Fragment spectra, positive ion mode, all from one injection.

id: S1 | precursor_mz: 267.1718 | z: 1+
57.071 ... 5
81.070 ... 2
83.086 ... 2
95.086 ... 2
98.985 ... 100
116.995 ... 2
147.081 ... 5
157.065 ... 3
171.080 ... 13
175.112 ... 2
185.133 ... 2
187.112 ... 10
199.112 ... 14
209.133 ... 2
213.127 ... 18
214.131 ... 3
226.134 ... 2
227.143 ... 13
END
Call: Tentatively Tributyl phosphate, CCCCOP(=O)(OCCCC)OCCCC (C12H27O4P, [M+H]+). Retention 8.8 min.
Possible structures for C12H27O4P [M+H]+ (probability): Tributyl phosphate, CCCCOP(=O)(OCCCC)OCCCC: 0.58; not listed: 0.42
Peaks: 57.071 = C4H9+; 98.985 = H4O4P+

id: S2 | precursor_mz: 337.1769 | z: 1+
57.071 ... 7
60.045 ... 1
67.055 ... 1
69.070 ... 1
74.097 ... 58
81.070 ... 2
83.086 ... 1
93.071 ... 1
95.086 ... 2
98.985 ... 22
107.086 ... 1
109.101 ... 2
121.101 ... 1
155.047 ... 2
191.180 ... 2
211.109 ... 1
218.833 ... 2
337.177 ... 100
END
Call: The ion is C20H26NaO3+. A better scan would help confirm this. Retention 8.8 min.

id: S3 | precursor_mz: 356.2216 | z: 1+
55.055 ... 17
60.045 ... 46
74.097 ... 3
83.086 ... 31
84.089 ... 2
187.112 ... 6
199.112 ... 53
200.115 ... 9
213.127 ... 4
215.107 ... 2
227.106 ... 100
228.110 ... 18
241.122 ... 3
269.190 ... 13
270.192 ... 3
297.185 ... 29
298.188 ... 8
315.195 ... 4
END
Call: Best ion formula, uncertain: C22H30NO3+. Retention 8.8 min.
Peaks: 55.055 = C4H7+; 60.045 = C2H6NO+; 83.086 = C6H11+; 187.112 = C13H15O+; 199.112 = C14H15O+; 227.106 = C15H15O2+; 269.190 = C19H25O+ (loss of C3H5NO2); 297.185 = C20H25O2+ (loss of C2H5NO); 315.195 = C20H27O3+ (loss of C2H3N)

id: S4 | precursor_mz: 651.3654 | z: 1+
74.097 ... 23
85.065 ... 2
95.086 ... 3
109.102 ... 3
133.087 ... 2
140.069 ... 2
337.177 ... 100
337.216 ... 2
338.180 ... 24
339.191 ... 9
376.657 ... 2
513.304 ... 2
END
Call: The ion is C40H52NaO6+. Retention 8.8 min.

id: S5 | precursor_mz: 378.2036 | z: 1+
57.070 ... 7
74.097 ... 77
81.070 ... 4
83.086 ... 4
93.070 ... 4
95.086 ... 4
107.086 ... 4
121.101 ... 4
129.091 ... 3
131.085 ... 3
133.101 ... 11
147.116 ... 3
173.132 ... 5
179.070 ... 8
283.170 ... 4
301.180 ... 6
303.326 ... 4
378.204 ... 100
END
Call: Best ion formula, uncertain: C22H29NNaO3+. Another ion of the same compound would help confirm this. Retention 8.8 min.
Peaks: 57.070 = C4H9+; 74.097 = C4H12N+; 81.070 = C6H9+; 83.086 = C6H11+; 93.070 = C7H9+; 95.086 = C7H11+; 107.086 = C8H11+; 129.091 = C7H13O2+; 147.116 = C11H15+; 173.132 = C13H17+; 179.070 = C10H11O3+; 283.170 = C19H23O2+ (loss of C3H6NNaO); 301.180 = C19H25O3+ (loss of C3H4NNa); 378.204 = C22H29NNaO3+ (precursor)

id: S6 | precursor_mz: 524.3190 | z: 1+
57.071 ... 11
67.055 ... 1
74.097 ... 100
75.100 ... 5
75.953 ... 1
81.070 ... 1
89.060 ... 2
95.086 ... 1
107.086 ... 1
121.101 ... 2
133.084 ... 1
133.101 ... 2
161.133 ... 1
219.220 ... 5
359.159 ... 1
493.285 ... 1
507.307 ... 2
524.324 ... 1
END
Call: Best ion formula, uncertain: C26H47NNaO8+. Another ion of the same compound would help confirm this. Retention 8.8 min.
Peaks: 57.071 = C4H9+; 74.097 = C4H12N+; 524.324 = C26H47NNaO8+ (precursor)

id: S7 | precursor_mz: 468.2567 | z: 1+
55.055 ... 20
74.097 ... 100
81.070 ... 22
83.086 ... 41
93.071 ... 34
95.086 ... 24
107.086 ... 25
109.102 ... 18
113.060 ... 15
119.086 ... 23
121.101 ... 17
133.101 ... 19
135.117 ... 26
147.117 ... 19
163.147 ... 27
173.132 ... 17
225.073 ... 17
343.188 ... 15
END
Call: Best ion formula, uncertain: C22H39NNaO8+. Another ion of the same compound would help confirm this. Retention 8.8 min.
Peaks: 55.055 = C4H7+; 74.097 = C4H12N+; 81.070 = C6H9+; 83.086 = C6H11+; 93.071 = C7H9+; 95.086 = C7H11+; 107.086 = C8H11+; 109.102 = C8H13+; 113.060 = C6H9O2+; 119.086 = C9H11+; 135.117 = C10H15+; 147.117 = C11H15+; 163.147 = C12H19+; 173.132 = C13H17+; 225.073 = C9H14NaO5+

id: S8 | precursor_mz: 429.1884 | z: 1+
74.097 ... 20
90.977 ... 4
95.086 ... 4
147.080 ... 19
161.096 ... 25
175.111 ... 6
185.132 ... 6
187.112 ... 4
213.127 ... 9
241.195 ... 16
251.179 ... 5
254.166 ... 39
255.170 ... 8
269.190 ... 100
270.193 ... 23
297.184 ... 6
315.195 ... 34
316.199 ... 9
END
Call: Best ion formula, uncertain: C22H30NaO7+. Another ion of the same compound would help confirm this. Retention 8.9 min.
Peaks: 95.086 = C7H11+; 147.080 = C10H11O+; 161.096 = C11H13O+; 175.111 = C12H15O+; 185.132 = C14H17+; 187.112 = C13H15O+; 213.127 = C15H17O+; 241.195 = C18H25+; 254.166 = C18H22O+•; 269.190 = C19H25O+; 297.184 = C20H25O2+; 315.195 = C20H27O3+

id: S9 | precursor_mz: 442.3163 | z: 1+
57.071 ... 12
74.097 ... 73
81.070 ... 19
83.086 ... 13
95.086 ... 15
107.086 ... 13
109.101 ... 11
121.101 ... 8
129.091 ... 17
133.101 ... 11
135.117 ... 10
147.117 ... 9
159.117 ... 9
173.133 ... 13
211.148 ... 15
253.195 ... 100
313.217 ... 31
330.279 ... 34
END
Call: Best ion formula, uncertain: C24H44NO6+. Retention 8.9 min.
Peaks: 57.071 = C4H9+; 74.097 = C4H12N+; 81.070 = C6H9+; 83.086 = C6H11+; 95.086 = C7H11+; 107.086 = C8H11+; 109.101 = C8H13+; 129.091 = C7H13O2+; 135.117 = C10H15+; 147.117 = C11H15+; 159.117 = C12H15+; 173.133 = C13H17+; 211.148 = C16H19+; 313.217 = C21H29O2+; 330.279 = C22H36NO+

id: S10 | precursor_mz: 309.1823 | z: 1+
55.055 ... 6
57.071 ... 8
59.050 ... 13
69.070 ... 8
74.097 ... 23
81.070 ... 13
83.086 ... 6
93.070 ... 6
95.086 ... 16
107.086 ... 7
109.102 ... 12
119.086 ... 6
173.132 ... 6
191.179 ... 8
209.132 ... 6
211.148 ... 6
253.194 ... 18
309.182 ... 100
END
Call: The ion is C19H26NaO2+. Another ion of the same compound would help confirm this. Retention 8.9 min.
Peaks: 55.055 = C4H7+; 57.071 = C4H9+; 59.050 = C3H7O+; 69.070 = C5H9+; 81.070 = C6H9+; 83.086 = C6H11+; 93.070 = C7H9+; 95.086 = C7H11+; 107.086 = C8H11+; 109.102 = C8H13+; 119.086 = C9H11+; 173.132 = C13H17+; 191.179 = C14H23+; 209.132 = C16H17+; 211.148 = C16H19+ (loss of C3H7NaO2); 309.182 = C19H26NaO2+ (precursor)

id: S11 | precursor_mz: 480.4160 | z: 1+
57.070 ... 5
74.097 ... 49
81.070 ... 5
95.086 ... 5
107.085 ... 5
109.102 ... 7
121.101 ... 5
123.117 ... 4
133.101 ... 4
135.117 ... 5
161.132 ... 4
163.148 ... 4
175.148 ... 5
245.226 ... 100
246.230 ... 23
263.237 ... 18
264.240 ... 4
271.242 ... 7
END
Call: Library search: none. No confident formula. Fragments with one fitting formula: 135.117 C10H15+, 109.102 C8H13+, 95.086 C7H11+. Retention 8.9 min.

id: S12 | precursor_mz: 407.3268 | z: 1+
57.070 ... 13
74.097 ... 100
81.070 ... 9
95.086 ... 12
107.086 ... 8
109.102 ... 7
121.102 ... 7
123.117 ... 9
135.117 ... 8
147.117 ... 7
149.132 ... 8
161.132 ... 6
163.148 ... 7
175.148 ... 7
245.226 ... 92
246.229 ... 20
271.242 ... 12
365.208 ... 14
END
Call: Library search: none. Formula candidates: C24H43N2O3+ 0.70. The first would be C24H42N2O3 as [M+H]+. If C24H43N2O3+: fragments: 271.242 C20H31+, 245.226 C18H29+, 175.148 C13H19+, 163.148 C12H19+, 161.132 C12H17+, 149.132 C11H17+, 147.117 C11H15+, 135.117 C10H15+, 123.117 C9H15+, 109.102 C8H13+, 107.086 C8H11+, 95.086 C7H11+, 81.070 C6H9+, 74.097 C4H12N+, 57.070 C4H9+. Retention 8.9 min.

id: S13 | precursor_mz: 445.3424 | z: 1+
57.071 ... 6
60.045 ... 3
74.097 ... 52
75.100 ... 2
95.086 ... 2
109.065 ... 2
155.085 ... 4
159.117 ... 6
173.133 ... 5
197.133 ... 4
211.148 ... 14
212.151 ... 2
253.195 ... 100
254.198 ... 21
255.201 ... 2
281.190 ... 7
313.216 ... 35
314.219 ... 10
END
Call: Best ion formula, uncertain: C27H45N2O3+. Another ion of the same compound would help confirm this. Retention 8.9 min.
Peaks: 57.071 = C4H9+; 74.097 = C4H12N+; 159.117 = C12H15+; 173.133 = C13H17+; 211.148 = C16H19+; 253.195 = C19H25+; 313.216 = C21H29O2+

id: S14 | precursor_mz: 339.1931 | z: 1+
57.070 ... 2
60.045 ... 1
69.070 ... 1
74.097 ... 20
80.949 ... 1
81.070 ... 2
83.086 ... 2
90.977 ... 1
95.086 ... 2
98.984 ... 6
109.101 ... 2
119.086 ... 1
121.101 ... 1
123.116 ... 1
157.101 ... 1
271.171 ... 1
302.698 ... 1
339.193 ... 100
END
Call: Best ion formula, uncertain: C20H28NaO3+. Retention 9.0 min.

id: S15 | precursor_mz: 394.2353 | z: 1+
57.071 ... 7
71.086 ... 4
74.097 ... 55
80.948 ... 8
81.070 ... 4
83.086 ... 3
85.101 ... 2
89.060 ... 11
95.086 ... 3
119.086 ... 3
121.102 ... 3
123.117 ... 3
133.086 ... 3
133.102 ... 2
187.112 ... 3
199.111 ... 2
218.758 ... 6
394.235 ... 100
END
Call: Best ion formula, uncertain: C23H33NNaO3+. Another ion of the same compound would help confirm this. Retention 9.0 min.
Peaks: 57.071 = C4H9+; 71.086 = C5H11+; 74.097 = C4H12N+; 81.070 = C6H9+; 83.086 = C6H11+; 85.101 = C6H13+; 95.086 = C7H11+; 119.086 = C9H11+; 123.117 = C9H15+; 187.112 = C13H15O+; 394.235 = C23H33NNaO3+ (precursor)

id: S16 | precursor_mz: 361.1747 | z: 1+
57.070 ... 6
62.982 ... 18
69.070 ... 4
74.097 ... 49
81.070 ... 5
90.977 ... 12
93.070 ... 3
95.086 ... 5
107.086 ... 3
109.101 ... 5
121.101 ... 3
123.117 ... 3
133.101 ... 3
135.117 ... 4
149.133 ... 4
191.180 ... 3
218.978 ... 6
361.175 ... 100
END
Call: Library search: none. No confident formula. Fragments with one fitting formula: 149.133 C11H17+, 135.117 C10H15+, 123.117 C9H15+, 109.101 C8H13+, 107.086 C8H11+, 95.086 C7H11+, 93.070 C7H9+, 81.070 C6H9+, 69.070 C5H9+. Retention 9.0 min.

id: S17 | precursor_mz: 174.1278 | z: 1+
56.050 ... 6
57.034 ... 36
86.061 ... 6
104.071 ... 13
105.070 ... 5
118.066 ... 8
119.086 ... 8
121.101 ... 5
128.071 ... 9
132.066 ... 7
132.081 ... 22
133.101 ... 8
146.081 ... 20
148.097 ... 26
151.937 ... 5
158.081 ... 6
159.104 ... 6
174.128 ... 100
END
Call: Best ion formula, uncertain: C12H16N+. Retention 9.0 min.

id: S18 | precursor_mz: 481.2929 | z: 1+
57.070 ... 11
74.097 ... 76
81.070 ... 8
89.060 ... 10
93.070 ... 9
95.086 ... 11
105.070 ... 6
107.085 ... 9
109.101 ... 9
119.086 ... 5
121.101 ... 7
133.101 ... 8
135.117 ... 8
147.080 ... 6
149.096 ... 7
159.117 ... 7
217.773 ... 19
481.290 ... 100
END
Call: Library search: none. No confident formula. Fragments with one fitting formula: 159.117 C12H15+, 149.096 C10H13O+, 135.117 C10H15+, 119.086 C9H11+, 109.101 C8H13+, 107.085 C8H11+, 105.070 C8H9+, 95.086 C7H11+, 93.070 C7H9+, 89.060 C4H9O2+, 81.070 C6H9+, 57.070 C4H9+. Retention 9.0 min.

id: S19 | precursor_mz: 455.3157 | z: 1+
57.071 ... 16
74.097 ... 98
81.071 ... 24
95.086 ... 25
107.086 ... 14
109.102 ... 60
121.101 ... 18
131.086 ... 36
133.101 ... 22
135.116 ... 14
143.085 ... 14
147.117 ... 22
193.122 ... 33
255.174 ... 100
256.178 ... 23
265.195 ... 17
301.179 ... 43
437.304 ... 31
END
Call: Best ion formula, uncertain: C29H43O4+. Retention 9.0 min.
Peaks: 57.071 = C4H9+; 81.071 = C6H9+; 95.086 = C7H11+; 107.086 = C8H11+; 109.102 = C8H13+; 131.086 = C10H11+; 135.116 = C10H15+; 143.085 = C11H11+; 147.117 = C11H15+; 193.122 = C12H17O2+; 255.174 = C18H23O+; 265.195 = C20H25+; 301.179 = C19H25O3+; 437.304 = C29H41O3+ (loss of H2O)

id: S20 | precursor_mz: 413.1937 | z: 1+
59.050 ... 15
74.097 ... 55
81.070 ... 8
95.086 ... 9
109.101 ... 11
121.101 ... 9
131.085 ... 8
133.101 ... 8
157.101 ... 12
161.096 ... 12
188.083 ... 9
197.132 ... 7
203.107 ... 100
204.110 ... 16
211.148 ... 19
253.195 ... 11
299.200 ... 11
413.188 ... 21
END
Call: Likely formula C22H30O6 ([M+Na]+, ion C22H30NaO6+). A better scan would help confirm this. Retention 9.0 min.
Peaks: 59.050 = C3H7O+; 81.070 = C6H9+; 95.086 = C7H11+; 109.101 = C8H13+; 131.085 = C10H11+; 157.101 = C12H13+; 161.096 = C11H13O+; 197.132 = C15H17+; 203.107 = C13H15O2+; 211.148 = C16H19+; 253.195 = C19H25+; 299.200 = C20H27O2+

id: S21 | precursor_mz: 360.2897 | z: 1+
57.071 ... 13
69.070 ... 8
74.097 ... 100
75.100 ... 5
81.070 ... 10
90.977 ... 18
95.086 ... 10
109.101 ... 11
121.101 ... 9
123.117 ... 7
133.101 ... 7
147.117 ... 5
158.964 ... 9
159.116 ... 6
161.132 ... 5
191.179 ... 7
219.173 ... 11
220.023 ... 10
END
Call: Best ion formula, uncertain: C23H38NO2+. Retention 9.0 min.
Peaks: 57.071 = C4H9+; 69.070 = C5H9+; 74.097 = C4H12N+; 81.070 = C6H9+; 95.086 = C7H11+; 109.101 = C8H13+; 123.117 = C9H15+; 147.117 = C11H15+; 159.116 = C12H15+; 161.132 = C12H17+; 191.179 = C14H23+

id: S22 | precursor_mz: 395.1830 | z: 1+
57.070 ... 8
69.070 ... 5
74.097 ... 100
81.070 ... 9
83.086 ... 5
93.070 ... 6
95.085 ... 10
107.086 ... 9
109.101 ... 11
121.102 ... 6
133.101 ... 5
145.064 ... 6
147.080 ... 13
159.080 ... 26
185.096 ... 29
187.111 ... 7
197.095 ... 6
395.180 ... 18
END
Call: Likely formula C22H28O5 ([M+Na]+, ion C22H28NaO5+). Much of the strong signal is not assigned to this ion. Retention 9.0 min.

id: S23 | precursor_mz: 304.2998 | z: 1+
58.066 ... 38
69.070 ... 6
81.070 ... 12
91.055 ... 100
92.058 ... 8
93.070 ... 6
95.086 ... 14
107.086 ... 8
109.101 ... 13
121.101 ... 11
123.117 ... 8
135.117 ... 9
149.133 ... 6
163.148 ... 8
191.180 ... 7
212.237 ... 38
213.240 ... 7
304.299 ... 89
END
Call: Likely Benzododecinium, CCCCCCCCCCCC[N+](C)(C)Cc1ccccc1 or a close isomer (C21H38N, [M]+). A better scan would help confirm this. Retention 9.0 min.
Possible structures for C21H38N [M]+ (probability): Benzododecinium, CCCCCCCCCCCC[N+](C)(C)Cc1ccccc1: 0.81; not listed: 0.19
Peaks: 58.066 = C3H8N+; 69.070 = C5H9+; 81.070 = C6H9+; 91.055 = C7H7+; 93.070 = C7H9+; 95.086 = C7H11+; 107.086 = C8H11+; 109.101 = C8H13+; 123.117 = C9H15+; 135.117 = C10H15+; 149.133 = C11H17+; 163.148 = C12H19+; 191.180 = C14H23+; 212.237 = C14H30N+ (loss of C7H8); 304.299 = C21H38N+ (precursor)

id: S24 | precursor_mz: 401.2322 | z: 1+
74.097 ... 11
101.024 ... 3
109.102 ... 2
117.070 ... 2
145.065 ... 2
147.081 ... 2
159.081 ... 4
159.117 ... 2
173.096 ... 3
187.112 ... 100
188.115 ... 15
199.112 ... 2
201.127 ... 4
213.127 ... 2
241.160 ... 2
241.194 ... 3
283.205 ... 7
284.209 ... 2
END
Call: [M+H]+ of C24H32O5; a weak lead is Abiesadine q, CC(C)c1ccc2c(c1)C(=O)CC1C(C)(COC(=O)CCC(=O)O)CCCC21C or something close to it. Retention 9.0 min.
Possible structures for C24H32O5 [M+H]+ (probability): Abiesadine q, CC(C)c1ccc2c(c1)C(=O)CC1C(C)(COC(=O)CCC(=O)O)CCCC21C: 0.43; COC(=O)CC(=O)OCC1(C)CCCC2(C)c3ccc(C(C)C)cc3C(=O)CC12 (in silico): 0.04; not listed: 0.53
Peaks: 159.081 = C11H11O+; 187.112 = C13H15O+; 201.127 = C14H17O+; 283.205 = C20H27O+

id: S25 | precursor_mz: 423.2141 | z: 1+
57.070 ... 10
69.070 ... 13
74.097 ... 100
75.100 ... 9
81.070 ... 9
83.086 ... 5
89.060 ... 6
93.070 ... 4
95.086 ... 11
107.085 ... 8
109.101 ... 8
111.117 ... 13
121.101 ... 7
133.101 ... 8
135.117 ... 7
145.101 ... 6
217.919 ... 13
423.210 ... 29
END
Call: The ion is C24H32NaO5+. Another ion of the same compound would help confirm this. Much of the strong signal is not assigned to this ion. Retention 9.1 min.

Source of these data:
Source given for the study: environmental samples
Mass spectrometer: Q Exactive HF
Preparation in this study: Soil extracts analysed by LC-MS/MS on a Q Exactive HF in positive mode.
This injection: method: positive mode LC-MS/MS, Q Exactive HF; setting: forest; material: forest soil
Dataset: Tuebingen Forest Soil Meta-Metabolome
Accession: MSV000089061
